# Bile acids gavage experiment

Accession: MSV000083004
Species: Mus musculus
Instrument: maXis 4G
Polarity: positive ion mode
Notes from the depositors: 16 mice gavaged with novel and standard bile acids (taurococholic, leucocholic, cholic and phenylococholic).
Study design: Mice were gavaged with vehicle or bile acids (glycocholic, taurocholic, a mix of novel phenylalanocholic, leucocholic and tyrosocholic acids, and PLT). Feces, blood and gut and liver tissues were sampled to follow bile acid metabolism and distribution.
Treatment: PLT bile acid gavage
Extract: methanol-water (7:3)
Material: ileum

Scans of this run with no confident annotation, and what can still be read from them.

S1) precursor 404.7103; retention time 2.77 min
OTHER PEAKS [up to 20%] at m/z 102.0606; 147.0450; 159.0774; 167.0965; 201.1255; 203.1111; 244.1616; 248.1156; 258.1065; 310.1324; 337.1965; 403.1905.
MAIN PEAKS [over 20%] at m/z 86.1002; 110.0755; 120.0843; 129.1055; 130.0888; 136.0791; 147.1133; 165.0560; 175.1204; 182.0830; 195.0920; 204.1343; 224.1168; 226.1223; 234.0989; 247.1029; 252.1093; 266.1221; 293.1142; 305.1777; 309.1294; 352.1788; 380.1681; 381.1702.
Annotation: Low-mass fragments fit 159.0774 C6H11N2O3+, 147.1133 C6H15N2O2+.

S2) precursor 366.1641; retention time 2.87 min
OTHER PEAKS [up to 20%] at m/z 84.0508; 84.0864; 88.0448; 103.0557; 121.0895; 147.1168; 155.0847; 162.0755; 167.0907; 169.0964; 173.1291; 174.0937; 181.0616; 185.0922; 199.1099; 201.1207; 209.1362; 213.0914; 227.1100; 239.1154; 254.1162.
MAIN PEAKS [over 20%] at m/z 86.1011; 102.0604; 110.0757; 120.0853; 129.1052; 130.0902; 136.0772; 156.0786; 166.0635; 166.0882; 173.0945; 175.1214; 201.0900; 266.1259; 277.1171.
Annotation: Composition C17H24N3O6+; not identified further.

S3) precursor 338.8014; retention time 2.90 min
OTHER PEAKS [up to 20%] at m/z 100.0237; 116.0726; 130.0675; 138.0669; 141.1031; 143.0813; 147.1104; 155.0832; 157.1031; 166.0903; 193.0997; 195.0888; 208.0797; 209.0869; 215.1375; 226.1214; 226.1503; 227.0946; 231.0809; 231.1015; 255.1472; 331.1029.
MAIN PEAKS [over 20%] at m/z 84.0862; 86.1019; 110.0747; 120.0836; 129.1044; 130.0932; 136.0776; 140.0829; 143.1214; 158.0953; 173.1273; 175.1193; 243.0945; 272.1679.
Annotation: Low-mass fragments fit 138.0669 C6H8N3O+.

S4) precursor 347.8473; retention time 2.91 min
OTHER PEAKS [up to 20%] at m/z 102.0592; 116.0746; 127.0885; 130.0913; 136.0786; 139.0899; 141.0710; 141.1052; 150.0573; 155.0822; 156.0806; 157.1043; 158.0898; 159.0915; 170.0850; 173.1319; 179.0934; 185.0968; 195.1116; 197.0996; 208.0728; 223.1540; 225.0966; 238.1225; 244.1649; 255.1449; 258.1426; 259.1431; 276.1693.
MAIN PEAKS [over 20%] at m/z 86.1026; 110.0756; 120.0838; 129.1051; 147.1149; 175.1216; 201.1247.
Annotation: Low-mass fragments fit 141.0710 C11H9+.

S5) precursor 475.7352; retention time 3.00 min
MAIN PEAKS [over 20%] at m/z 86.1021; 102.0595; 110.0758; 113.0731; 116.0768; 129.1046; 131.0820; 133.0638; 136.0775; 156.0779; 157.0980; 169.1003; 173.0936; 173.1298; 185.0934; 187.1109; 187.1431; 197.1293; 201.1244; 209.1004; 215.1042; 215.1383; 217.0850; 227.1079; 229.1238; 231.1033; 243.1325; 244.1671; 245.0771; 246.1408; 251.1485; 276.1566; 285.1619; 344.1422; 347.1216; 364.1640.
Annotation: Low-mass fragments fit 173.1298 C8H17N2O2+, 157.0980 C7H13N2O2+, 156.0779 C6H10N3O2+, 131.0820 C5H11N2O2+.

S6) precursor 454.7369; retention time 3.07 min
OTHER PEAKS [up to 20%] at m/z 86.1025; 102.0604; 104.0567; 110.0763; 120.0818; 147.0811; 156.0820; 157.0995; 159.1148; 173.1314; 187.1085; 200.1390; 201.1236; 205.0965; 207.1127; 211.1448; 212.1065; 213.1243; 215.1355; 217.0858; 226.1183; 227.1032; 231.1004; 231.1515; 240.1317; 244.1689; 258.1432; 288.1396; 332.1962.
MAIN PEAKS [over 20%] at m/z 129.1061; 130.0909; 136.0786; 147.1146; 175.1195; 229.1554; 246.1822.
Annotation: Low-mass fragments fit 156.0820 C11H10N+, 120.0818 C8H10N+.

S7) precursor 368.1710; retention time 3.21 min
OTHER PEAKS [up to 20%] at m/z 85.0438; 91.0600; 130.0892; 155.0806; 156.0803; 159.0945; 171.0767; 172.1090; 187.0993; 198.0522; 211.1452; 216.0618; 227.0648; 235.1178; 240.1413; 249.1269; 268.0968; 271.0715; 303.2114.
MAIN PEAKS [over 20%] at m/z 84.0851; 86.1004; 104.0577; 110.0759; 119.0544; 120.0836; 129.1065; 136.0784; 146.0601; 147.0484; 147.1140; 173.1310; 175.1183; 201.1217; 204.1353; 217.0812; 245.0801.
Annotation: Low-mass fragments fit 172.1090 C7H14N3O2+, 171.0767 C7H11N2O3+, 147.1140 C6H15N2O2+.

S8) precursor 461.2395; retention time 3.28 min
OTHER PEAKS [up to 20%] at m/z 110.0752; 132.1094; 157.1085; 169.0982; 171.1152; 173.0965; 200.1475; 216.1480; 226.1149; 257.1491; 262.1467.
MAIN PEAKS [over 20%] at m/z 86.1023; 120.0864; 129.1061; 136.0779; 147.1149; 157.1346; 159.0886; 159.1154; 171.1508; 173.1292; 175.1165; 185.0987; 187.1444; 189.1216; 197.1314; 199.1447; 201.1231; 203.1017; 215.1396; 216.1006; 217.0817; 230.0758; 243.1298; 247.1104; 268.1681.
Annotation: Low-mass fragments fit 173.1292 C8H17N2O2+, 169.0982 C8H13N2O2+, 157.1346 C8H17N2O+.

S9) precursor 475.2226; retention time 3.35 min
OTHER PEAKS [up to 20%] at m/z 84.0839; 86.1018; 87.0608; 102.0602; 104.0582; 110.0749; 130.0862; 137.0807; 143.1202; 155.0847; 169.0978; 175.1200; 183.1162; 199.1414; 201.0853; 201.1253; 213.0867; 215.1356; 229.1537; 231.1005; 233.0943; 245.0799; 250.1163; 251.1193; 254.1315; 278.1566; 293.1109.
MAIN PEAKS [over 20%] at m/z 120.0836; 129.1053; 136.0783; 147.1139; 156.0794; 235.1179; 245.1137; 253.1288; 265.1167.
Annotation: Low-mass fragments fit 169.0978 C8H13N2O2+, 147.1139 C6H15N2O2+.

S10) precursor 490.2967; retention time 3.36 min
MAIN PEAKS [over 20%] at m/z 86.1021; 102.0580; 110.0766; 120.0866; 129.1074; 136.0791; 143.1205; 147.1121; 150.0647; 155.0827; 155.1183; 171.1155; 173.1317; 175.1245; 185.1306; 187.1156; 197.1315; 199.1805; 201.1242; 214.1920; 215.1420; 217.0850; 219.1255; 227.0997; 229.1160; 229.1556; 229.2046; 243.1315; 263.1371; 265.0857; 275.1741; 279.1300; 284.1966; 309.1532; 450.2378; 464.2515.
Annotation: Ion formula probably C24H44NO9+. This spectrum alone may not be enough to confirm it. Much of the strong signal is not assigned to this ion.

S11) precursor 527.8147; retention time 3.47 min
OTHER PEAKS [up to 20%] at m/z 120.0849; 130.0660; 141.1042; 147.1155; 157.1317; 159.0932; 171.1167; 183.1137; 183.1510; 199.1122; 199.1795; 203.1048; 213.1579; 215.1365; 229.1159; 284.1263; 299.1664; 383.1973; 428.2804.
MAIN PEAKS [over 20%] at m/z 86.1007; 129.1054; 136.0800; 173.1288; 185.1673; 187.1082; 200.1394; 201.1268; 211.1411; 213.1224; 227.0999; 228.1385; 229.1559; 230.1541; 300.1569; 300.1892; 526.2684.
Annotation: Low-mass fragments fit 130.0660 C9H8N+.

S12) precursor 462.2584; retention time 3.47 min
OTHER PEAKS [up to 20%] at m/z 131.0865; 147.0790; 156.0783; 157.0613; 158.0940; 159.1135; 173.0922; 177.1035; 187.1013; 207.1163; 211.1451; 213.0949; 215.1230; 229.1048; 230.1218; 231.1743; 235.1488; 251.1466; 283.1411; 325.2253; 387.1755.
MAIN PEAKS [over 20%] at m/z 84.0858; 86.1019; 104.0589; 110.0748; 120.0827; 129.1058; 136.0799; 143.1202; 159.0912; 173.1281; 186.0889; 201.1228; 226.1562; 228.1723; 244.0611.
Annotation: Low-mass fragments fit 159.1135 C7H15N2O2+, 157.0613 C6H9N2O3+, 131.0865 C10H11+.

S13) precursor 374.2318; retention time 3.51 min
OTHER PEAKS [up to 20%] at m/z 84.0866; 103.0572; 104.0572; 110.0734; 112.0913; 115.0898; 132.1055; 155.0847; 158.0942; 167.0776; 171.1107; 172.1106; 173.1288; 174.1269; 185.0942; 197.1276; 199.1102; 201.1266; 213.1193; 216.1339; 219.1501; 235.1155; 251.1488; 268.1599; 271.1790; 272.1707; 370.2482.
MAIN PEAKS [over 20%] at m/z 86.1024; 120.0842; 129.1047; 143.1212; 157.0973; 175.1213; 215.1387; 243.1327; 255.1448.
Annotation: No confident match or formula.

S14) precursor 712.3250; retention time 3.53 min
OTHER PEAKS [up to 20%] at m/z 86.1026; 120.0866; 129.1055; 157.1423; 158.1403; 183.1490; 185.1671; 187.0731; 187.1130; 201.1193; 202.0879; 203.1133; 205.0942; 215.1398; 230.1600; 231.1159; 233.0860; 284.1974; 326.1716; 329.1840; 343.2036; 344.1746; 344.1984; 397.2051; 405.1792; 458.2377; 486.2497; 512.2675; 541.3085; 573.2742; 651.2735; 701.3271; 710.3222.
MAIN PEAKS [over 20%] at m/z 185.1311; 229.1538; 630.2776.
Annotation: Low-mass fragments fit 158.1403 C6H16N5+.

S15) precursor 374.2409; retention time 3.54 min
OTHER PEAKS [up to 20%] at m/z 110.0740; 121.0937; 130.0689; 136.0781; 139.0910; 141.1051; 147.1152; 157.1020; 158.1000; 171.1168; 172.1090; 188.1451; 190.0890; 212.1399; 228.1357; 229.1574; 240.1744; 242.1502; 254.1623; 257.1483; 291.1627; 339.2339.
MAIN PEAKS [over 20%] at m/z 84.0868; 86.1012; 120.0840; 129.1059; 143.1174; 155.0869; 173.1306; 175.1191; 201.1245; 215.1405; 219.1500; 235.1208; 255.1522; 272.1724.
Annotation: Low-mass fragments fit 172.1090 C7H14N3O2+, 157.1020 C12H13+.
